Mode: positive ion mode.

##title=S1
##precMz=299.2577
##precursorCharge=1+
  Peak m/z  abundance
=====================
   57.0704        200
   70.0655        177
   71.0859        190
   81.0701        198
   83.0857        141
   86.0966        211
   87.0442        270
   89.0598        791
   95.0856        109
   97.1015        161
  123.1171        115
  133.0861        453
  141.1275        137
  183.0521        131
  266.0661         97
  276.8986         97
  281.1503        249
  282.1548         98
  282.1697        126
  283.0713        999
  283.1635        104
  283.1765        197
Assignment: Fragments with one fitting formula: 141.1275 C9H17O+, 133.0861 C6H13O3+, 123.1171 C9H15+, 97.1015 C7H13+, 95.0856 C7H11+, 89.0598 C4H9O2+, 87.0442 C4H7O2+, 86.0966 C5H12N+, 83.0857 C6H11+, 81.0701 C6H9+, 71.0859 C5H11+, 70.0655 C4H8N+, 57.0704 C4H9+. Possible markers: 133.0861 (polyethylene glycol unit), 89.0598 (polyethylene glycol unit), 86.0966 (leucine or isoleucine immonium). Eluted at 1.2 min.

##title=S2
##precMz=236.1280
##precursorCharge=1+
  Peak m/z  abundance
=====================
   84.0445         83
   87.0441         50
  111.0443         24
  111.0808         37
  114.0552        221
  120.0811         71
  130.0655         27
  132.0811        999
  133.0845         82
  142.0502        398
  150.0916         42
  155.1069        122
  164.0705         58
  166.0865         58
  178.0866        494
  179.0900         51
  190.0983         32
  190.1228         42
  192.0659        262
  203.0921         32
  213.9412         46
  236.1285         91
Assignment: Tentatively 2-(3-oxobutylamino)-3-phenylpropanoic acid, CC(=O)CCNC(Cc1ccccc1)C(=O)O (C13H17NO3, [M+H]+). (p = 0.55). Eluted at 1.0 min.
Peaks: m/z 236.1285 C13H18NO3+ precursor | m/z 192.0659 C10H10NO3+ (loss of C3H8) | m/z 190.1228 C12H16NO+ (loss of CH2O2) | m/z 178.0866 C10H12NO2+ (loss of C3H6O) | m/z 166.0865 C9H12NO2+ (loss of C4H6O) | m/z 164.0705 C9H10NO2+ (loss of C4H8O) | m/z 155.1069 C9H15O2+ (loss of C4H3NO) | m/z 150.0916 C9H12NO+ (loss of C4H6O2) | m/z 142.0502 C6H8NO3+ (loss of C7H10) | m/z 132.0811 C9H10N+ (loss of C4H8O3) | m/z 120.0811 C8H10N+ (loss of C5H8O3) | m/z 114.0552 C5H8NO2+ (loss of C8H10O) | m/z 87.0441 C4H7O2+ (loss of C9H11NO) | m/z 84.0445 C4H6NO+ (loss of C9H12O2)
Possible structures for C13H17NO3 [M+H]+ (probability): 2-(3-oxobutylamino)-3-phenylpropanoic acid, CC(=O)CCNC(Cc1ccccc1)C(=O)O (0.55) | none of these (0.45)

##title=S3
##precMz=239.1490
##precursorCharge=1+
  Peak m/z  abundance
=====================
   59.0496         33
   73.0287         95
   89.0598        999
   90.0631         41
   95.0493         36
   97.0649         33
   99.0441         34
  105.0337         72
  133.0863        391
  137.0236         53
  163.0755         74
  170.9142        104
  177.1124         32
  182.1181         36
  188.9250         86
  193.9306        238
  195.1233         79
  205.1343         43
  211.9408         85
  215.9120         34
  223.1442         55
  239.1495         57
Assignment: Tentatively pentaethylene glycol, OCCOCCOCCOCCOCCO or a related isomer (C10H22O6, [M+H]+). (p = 0.58). Eluted at 1.2 min.
Peaks: m/z 239.1495 C10H23O6+ precursor | m/z 195.1233 C8H19O5+ (loss of C2H4O) | m/z 133.0863 C6H13O3+ (loss of C4H10O3) | m/z 105.0337 C7H5O+ (loss of C3H18O5) | m/z 89.0598 C4H9O2+ (loss of C6H14O4) | m/z 73.0287 C3H5O2+ (loss of C7H18O4)
Possible structures for C10H22O6 [M+H]+ (probability): pentaethylene glycol, OCCOCCOCCOCCOCCO (0.43) | none of these (0.57)

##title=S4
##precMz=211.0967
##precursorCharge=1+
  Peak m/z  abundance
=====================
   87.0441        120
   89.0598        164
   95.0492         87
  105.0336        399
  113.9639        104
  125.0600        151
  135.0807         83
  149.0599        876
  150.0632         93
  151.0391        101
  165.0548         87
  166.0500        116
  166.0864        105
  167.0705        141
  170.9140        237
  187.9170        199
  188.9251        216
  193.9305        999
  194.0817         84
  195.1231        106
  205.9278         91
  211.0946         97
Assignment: Composition C11H15O4+; not identified further. Eluted at 1.1 min.

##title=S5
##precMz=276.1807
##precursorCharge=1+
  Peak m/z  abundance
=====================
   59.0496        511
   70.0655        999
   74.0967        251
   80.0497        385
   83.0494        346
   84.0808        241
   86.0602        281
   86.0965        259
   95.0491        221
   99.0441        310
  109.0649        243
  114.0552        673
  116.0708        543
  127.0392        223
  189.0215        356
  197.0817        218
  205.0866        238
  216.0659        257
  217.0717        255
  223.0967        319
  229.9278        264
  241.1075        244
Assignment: C13H26NO5+; most likely C13H25NO5 as [M+H]+. No structure assigned. (p = 0.82). Eluted at 1.1 min.
Peaks: m/z 127.0392 C6H7O3+ (loss of C7H19NO2) | m/z 116.0708 C5H10NO2+ (loss of C8H16O3) | m/z 114.0552 C5H8NO2+ (loss of C8H18O3) | m/z 109.0649 C7H9O+ (loss of C6H17NO4) | m/z 99.0441 C5H7O2+ (loss of C8H19NO3) | m/z 95.0491 C6H7O+ (loss of C7H19NO4) | m/z 86.0965 C5H12N+ (loss of C8H14O5) | m/z 86.0602 C4H8NO+ (loss of C9H18O4) | m/z 84.0808 C5H10N+ (loss of C8H16O5) | m/z 83.0494 C5H7O+ (loss of C8H19NO4) | m/z 80.0497 C5H6N+ (loss of C8H20O5) | m/z 74.0967 C4H12N+ | m/z 70.0655 C4H8N+ | m/z 59.0496 C3H7O+

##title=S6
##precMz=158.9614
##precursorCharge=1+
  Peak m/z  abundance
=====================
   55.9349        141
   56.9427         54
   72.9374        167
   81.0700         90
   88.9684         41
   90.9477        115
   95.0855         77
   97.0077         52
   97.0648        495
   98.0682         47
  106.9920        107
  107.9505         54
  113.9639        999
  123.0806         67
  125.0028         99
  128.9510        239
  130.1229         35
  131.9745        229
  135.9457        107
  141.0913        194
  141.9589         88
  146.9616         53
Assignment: Reads as inorganic or metal-containing ion. (p = 0.80). Eluted at 1.3 min.

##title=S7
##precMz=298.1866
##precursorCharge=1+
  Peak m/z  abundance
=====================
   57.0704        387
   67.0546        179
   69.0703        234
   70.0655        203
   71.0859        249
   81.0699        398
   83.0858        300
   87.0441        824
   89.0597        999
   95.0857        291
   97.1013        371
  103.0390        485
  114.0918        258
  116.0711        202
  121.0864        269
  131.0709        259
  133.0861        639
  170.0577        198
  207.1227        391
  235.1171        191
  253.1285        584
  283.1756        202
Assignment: Composition C12H28NO7+; not identified further. This scan alone may not settle the call. (p = 0.92). Eluted at 1.0 min.
Peaks: m/z 253.1285 C10H21O7+ (loss of C2H7N) | m/z 235.1171 C10H19O6+ (loss of C2H9NO) | m/z 207.1227 C9H19O5+ (loss of C3H9NO2) | m/z 133.0861 C6H13O3+ (loss of C6H15NO4) | m/z 131.0709 C6H11O3+ (loss of C6H17NO4) | m/z 121.0864 C5H13O3+ (loss of C7H15NO4) | m/z 103.0390 C4H7O3+ (loss of C8H21NO4) | m/z 97.1013 C7H13+ | m/z 95.0857 C7H11+ | m/z 89.0597 C4H9O2+ | m/z 87.0441 C4H7O2+ | m/z 83.0858 C6H11+ | m/z 81.0699 C6H9+ | m/z 71.0859 C5H11+ | m/z 69.0703 C5H9+ | m/z 67.0546 C5H7+ | m/z 57.0704 C4H9+

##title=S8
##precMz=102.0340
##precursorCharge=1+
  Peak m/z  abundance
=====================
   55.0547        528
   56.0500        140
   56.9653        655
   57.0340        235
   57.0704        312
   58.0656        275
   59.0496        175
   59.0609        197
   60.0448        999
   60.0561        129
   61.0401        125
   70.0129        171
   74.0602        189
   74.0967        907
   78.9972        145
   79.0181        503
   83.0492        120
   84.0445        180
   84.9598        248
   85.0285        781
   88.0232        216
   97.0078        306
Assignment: No annotation. Eluted at 1.2 min.

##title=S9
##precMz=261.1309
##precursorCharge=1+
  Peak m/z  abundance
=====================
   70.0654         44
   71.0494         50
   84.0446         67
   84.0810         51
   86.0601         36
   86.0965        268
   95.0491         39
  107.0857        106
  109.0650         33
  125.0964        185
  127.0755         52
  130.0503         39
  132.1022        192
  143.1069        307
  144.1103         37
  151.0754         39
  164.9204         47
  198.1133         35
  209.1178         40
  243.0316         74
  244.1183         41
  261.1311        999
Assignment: Fragments with one fitting formula: 132.1022 C6H14NO2+, 125.0964 C8H13O+, 109.0650 C7H9O+, 107.0857 C8H11+, 95.0491 C6H7O+, 86.0965 C5H12N+, 86.0601 C4H8NO+, 84.0810 C5H10N+, 84.0446 C4H6NO+, 71.0494 C4H7O+, 70.0654 C4H8N+. Possible markers: 86.0965 (leucine or isoleucine immonium), 84.0810 (lysine or pipecolate immonium), 84.0446 (glutamate or glutamine fragment). Eluted at 1.0 min.

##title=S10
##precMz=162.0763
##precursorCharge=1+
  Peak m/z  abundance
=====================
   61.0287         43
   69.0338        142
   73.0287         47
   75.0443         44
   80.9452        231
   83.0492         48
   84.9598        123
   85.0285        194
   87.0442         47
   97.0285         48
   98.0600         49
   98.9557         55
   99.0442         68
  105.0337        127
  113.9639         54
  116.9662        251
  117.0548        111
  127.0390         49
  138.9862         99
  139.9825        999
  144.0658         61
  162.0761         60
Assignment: Ion formula probably C6H12NO4+. Much of the strong signal is not assigned to this ion. Eluted at 1.2 min.

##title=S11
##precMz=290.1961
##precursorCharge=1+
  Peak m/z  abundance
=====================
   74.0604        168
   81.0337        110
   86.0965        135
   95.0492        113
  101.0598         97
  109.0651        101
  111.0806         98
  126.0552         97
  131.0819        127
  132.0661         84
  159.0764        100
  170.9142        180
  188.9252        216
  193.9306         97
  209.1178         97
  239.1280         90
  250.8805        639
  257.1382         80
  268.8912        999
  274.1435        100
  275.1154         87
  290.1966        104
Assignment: Ion formula probably C14H28NO5+. This scan alone may not settle the call. Much of the strong signal is not assigned to this ion. Eluted at 1.0 min.

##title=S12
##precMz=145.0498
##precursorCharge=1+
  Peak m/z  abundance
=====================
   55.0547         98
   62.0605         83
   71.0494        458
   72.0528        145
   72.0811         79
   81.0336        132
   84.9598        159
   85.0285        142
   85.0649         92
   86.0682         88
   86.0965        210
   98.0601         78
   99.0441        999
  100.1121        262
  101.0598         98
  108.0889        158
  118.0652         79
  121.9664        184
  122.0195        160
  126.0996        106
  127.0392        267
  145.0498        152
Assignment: Precursor loses H2O to 127.0392, CH2O2 to 99.0441, C2H4O2 to 85.0285, C2H2O3 to 71.0494. Fragments with one fitting formula: 127.0392 C6H7O3+, 101.0598 C5H9O2+, 99.0441 C5H7O2+, 85.0649 C5H9O+, 85.0285 C4H5O2+, 81.0336 C5H5O+, 71.0494 C4H7O+, 55.0547 C4H7+. Eluted at 1.1 min.

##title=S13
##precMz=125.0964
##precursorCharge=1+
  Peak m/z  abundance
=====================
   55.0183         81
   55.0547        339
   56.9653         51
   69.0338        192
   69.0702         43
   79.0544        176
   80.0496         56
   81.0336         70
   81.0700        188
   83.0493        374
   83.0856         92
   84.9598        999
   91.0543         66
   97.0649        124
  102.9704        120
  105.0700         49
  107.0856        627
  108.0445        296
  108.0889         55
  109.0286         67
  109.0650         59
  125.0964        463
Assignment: C8H13O+; most likely C8H12O as [M+H]+. No structure assigned. (p = 0.76). Eluted at 1.0 min.
Peaks: m/z 125.0964 C8H13O+ precursor | m/z 109.0650 C7H9O+ (loss of CH4) | m/z 107.0856 C8H11+ (loss of H2O) | m/z 97.0649 C6H9O+ (loss of C2H4) | m/z 91.0543 C7H7+ (loss of CH6O) | m/z 83.0856 C6H11+ (loss of C2H2O) | m/z 83.0493 C5H7O+ (loss of C3H6) | m/z 81.0700 C6H9+ (loss of C2H4O) | m/z 81.0336 C5H5O+ (loss of C3H8) | m/z 79.0544 C6H7+ (loss of C2H6O) | m/z 69.0702 C5H9+ (loss of C3H4O) | m/z 69.0338 C4H5O+ (loss of C4H8) | m/z 55.0547 C4H7+ (loss of C4H6O) | m/z 55.0183 C3H3O+ (loss of C5H10)
Possible structures for C8H12O [M+H]+ (probability): 3,5-Dimethyl-2-cyclohexen-1-one, CC1=CC(=O)CC(C)C1 (0.04) | 3,4-dimethylcyclohex-2-en-1-one, CC1=CC(=O)CCC1C (0.04) | 2,5-dimethylcyclohex-2-en-1-one, CC1=CCC(C)CC1=O (0.04) | none of these (0.88)

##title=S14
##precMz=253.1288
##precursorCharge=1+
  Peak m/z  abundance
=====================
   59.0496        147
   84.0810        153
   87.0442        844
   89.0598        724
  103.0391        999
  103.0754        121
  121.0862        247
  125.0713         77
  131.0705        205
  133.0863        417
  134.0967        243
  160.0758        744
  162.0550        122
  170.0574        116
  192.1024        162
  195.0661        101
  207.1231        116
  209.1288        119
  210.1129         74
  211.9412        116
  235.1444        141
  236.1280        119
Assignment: Precursor loses CH2O2 to 207.1231, C5H8O4 to 121.0862. Fragments with one fitting formula: 133.0863 C6H13O3+, 131.0705 C6H11O3+, 125.0713 C6H9N2O+, 121.0862 C5H13O3+, 103.0754 C5H11O2+, 103.0391 C4H7O3+, 89.0598 C4H9O2+, 87.0442 C4H7O2+, 84.0810 C5H10N+, 59.0496 C3H7O+. Possible markers: 133.0863 (polyethylene glycol unit), 89.0598 (polyethylene glycol unit), 84.0810 (lysine or pipecolate immonium). Ranked ion formulas (unconfirmed): C11H17N4O3+ 0.13. Eluted at 1.0 min.

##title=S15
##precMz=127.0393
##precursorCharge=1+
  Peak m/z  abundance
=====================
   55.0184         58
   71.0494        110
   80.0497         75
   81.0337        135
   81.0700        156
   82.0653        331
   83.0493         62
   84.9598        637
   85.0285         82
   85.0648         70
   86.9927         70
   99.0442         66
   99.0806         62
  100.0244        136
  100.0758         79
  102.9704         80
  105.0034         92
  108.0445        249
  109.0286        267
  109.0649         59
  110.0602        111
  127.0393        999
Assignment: Ion formula probably C6H7O3+. Eluted at 1.3 min.

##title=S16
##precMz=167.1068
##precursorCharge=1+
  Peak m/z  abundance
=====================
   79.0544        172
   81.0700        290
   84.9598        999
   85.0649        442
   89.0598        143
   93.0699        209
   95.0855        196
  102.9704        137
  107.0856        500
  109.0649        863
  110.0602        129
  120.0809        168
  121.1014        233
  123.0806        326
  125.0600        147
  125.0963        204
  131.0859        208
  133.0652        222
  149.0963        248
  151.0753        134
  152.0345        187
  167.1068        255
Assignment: Precursor loses H2O to 149.0963, 2 H2O to 131.0859, CH2O2 to 121.1014, C2H4O2 to 107.0856. Fragments with one fitting formula: 149.0963 C10H13O+, 125.0963 C8H13O+, 125.0600 C7H9O2+, 123.0806 C8H11O+, 121.1014 C9H13+, 120.0809 C8H10N+, 110.0602 C6H8NO+, 109.0649 C7H9O+, 107.0856 C8H11+, 95.0855 C7H11+, 93.0699 C7H9+, 89.0598 C4H9O2+, 85.0649 C5H9O+, 81.0700 C6H9+, 79.0544 C6H7+. Possible markers: 120.0809 (phenylalanine immonium). Eluted at 1.3 min.

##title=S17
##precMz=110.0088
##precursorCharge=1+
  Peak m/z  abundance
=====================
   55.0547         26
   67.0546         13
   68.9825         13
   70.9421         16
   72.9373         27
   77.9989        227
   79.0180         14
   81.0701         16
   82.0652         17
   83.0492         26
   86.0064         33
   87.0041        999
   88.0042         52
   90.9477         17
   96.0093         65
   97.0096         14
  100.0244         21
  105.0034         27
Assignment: Likely magnesium adduct ion: MgC3H4NO2+. (p = 0.94). Eluted at 1.2 min.

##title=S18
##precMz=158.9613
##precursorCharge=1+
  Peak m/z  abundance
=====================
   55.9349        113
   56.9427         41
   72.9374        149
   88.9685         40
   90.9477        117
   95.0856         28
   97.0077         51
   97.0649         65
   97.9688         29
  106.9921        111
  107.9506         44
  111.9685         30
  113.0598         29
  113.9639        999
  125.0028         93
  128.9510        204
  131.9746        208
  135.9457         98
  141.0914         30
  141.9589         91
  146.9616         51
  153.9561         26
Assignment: Reads as inorganic or metal-containing ion. (p = 0.80). Eluted at 1.0 min.

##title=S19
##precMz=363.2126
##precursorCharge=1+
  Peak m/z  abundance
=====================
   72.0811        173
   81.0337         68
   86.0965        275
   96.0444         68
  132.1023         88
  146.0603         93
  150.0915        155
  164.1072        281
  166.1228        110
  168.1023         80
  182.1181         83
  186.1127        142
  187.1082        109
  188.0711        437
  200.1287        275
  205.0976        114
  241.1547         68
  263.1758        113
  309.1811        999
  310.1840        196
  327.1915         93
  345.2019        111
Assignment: C16H31N2O7+; most likely C16H30N2O7 as [M+H]+. No structure assigned. (p = 0.81). Eluted at 1.1 min.
Peaks: m/z 345.2019 C16H29N2O6+ (loss of H2O) | m/z 327.1915 C16H27N2O5+ (loss of 2 H2O) | m/z 309.1811 C16H25N2O4+ (loss of 3 H2O) | m/z 263.1758 C15H23N2O2+ (loss of CH8O5) | m/z 241.1547 C12H21N2O3+ (loss of C4H10O4) | m/z 200.1287 C10H18NO3+ (loss of C6H13NO4) | m/z 188.0711 C11H10NO2+ (loss of C5H21NO5) | m/z 187.1082 C8H15N2O3+ (loss of C8H16O4) | m/z 186.1127 C9H16NO3+ (loss of C7H15NO4) | m/z 182.1181 C10H16NO2+ (loss of C6H15NO5) | m/z 168.1023 C9H14NO2+ (loss of C7H17NO5) | m/z 166.1228 C10H16NO+ (loss of C6H15NO6) | m/z 164.1072 C10H14NO+ (loss of C6H17NO6) | m/z 150.0915 C9H12NO+ | m/z 146.0603 C9H8NO+ | m/z 132.1023 C6H14NO2+ | m/z 96.0444 C5H6NO+ | m/z 86.0965 C5H12N+ | m/z 81.0337 C5H5O+ | m/z 72.0811 C4H10N+

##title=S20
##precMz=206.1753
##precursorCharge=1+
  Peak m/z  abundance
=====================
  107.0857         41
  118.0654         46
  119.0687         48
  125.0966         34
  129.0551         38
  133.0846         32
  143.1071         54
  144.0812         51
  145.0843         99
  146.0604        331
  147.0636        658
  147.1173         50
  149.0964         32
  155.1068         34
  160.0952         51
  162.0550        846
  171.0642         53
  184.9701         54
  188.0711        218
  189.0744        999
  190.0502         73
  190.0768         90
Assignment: Composition C10H24NO3+; not identified further. This scan alone may not settle the call. Much of the strong signal is not assigned to this ion. Eluted at 1.1 min.

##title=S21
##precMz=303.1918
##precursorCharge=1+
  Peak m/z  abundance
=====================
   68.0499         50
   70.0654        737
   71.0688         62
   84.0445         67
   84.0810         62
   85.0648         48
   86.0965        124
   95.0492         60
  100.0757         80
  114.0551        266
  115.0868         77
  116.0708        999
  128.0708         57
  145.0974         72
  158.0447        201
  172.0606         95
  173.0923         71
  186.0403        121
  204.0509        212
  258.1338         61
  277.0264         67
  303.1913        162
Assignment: Ion formula probably C14H27N2O5+. Likely class: Carboxylic acids and derivatives. (p = 0.81). Eluted at 1.1 min.
Peaks: m/z 303.1913 C14H27N2O5+ precursor | m/z 258.1338 C12H20NO5+ (loss of C2H7N) | m/z 173.0923 C7H13N2O3+ (loss of C7H14O2) | m/z 172.0606 C7H10NO4+ (loss of C7H17NO) | m/z 158.0447 C6H8NO4+ (loss of C8H19NO) | m/z 145.0974 C6H13N2O2+ (loss of C8H14O3) | m/z 128.0708 C6H10NO2+ (loss of C8H17NO3) | m/z 116.0708 C5H10NO2+ (loss of C9H17NO3) | m/z 115.0868 C5H11N2O+ (loss of C9H16O4) | m/z 114.0551 C5H8NO2+ (loss of C9H19NO3) | m/z 100.0757 C5H10NO+ | m/z 95.0492 C6H7O+ | m/z 86.0965 C5H12N+ | m/z 85.0648 C5H9O+ | m/z 84.0810 C5H10N+ | m/z 84.0445 C4H6NO+ | m/z 70.0654 C4H8N+ | m/z 68.0499 C4H6N+
Possible structures for C14H26N2O5 [M+H]+ (probability): 9-[[(1S)-4-amino-1-carboxybutyl]amino]-9-oxononanoic acid, NCCCC(NC(=O)CCCCCCCC(=O)O)C(=O)O (0.19) | none of these (0.81)

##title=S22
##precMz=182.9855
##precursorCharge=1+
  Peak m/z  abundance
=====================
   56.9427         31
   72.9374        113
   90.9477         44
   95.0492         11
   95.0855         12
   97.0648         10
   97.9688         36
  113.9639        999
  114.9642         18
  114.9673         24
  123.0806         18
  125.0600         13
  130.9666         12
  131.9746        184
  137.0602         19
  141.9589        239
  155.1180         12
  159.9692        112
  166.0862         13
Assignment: Reads as inorganic or metal-containing ion. (p = 0.80). Eluted at 1.1 min.

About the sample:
Species: Homo sapiens
Instrument: Q Exactive
Study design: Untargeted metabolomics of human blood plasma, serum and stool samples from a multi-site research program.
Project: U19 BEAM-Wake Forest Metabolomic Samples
Keywords: Serum, Plasma, Fecal
